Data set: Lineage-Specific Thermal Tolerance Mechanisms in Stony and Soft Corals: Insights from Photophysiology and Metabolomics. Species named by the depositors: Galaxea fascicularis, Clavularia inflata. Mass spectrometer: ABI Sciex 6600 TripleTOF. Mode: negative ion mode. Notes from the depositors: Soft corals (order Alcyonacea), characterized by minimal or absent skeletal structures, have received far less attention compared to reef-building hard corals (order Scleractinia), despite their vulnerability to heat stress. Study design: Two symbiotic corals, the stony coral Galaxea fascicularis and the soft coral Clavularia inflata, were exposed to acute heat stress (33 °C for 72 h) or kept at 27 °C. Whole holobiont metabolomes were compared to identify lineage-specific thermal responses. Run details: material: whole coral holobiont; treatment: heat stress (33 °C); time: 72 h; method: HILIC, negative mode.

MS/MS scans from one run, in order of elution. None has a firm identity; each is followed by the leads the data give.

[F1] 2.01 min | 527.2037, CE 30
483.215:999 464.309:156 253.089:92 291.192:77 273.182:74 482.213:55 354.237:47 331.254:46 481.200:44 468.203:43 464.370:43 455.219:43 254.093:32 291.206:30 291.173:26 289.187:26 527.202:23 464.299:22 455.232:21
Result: Mass differences fit CO2 to 483.215. Tentative formulas, best first: C24H35N2O9S- (79% of fragment height). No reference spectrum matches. The spectrum may be mixed.

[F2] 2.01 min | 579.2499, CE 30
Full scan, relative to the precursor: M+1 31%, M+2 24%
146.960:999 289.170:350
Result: Tentative composition C27H44ClO11-. Another ion of the same compound would help confirm this.

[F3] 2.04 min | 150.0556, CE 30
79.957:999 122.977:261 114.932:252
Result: Tentative composition C8H8NO2-. Much of the strong signal is not assigned to this ion. The spectrum may be mixed.

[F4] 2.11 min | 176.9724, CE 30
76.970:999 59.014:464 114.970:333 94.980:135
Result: Reads as inorganic or metal-containing ion. The spectrum may be mixed.

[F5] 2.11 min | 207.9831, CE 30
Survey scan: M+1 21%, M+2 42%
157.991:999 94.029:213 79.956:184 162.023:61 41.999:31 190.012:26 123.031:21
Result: Formula: undetermined. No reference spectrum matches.

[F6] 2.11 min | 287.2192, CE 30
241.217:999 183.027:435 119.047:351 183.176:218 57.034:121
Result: Tentative composition C16H31O4-. The spectrum may be mixed.
Peak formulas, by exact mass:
m/z 57.034 C3H5O-
m/z 183.176 C12H23O-
m/z 241.217 C15H29O2- loss of CH2O2

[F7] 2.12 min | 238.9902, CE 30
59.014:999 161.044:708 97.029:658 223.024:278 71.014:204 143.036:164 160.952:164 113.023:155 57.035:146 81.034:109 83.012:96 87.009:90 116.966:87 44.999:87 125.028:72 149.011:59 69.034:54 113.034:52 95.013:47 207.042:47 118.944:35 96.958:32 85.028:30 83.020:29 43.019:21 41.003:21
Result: Formula: undetermined. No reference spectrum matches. The spectrum may be mixed.

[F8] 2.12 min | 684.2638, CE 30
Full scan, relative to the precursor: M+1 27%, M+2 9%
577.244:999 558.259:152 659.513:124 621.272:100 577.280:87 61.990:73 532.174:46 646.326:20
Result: Tentative formulas, best first: C35H42NO13- (72% of fragment height). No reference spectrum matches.

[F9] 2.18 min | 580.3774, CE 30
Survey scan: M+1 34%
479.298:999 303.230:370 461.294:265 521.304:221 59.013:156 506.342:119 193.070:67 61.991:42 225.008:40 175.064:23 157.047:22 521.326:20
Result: Mass differences fit C3H9N to 521.304. Low-mass fragments fit 59.013 C2H3O2-. Formula: undetermined. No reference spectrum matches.

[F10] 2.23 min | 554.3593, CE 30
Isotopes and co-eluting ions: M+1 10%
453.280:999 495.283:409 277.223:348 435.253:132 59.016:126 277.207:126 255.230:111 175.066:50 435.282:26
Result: Tentative formulas, best first: C30H53NO6P- (89% of fragment height). If right, neutral C30H54NO6P, [M-H]-. Assuming C30H53NO6P-: assigned ions: 495.283 C27H44O6P-, 255.230 C16H31O2-. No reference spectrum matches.

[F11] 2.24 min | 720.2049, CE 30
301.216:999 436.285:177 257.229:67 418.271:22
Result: Tentative formulas, best first: C33H38NO17- (94% of fragment height). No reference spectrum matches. The spectrum may be mixed.

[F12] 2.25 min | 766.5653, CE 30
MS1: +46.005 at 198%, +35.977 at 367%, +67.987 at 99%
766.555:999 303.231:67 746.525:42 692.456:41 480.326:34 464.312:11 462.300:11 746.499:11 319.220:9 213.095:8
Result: A weak lead: PC O-36:4, C44H82NO7P, [M-H]-. Another ion of the same compound would help confirm this.
Peak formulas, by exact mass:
m/z 303.231 C20H31O2-
m/z 462.300 C23H45NO6P-
m/z 464.312 C23H47NO6P-
m/z 480.326 C27H47NO4P-

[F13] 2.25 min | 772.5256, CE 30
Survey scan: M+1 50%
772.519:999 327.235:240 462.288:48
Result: Likely the lipid PE O-38:5 (C43H78NO7P, [M+Na-2H]-). Another ion of the same compound would help confirm this.
Peak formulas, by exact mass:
m/z 327.235 C22H31O2-
m/z 772.519 C43H76NNaO7P- precursor

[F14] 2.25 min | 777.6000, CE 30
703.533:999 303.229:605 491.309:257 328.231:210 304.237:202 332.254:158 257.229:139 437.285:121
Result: Tentative composition C50H81O6-.
Peak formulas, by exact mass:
m/z 257.229 C19H29-
m/z 703.533 C46H71O5- loss of C4H10O

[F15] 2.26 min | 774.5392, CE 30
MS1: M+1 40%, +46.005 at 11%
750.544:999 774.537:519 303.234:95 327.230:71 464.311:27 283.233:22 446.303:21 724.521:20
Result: Composition C45H77NO7P-; not identified further. A better scan would help confirm this.
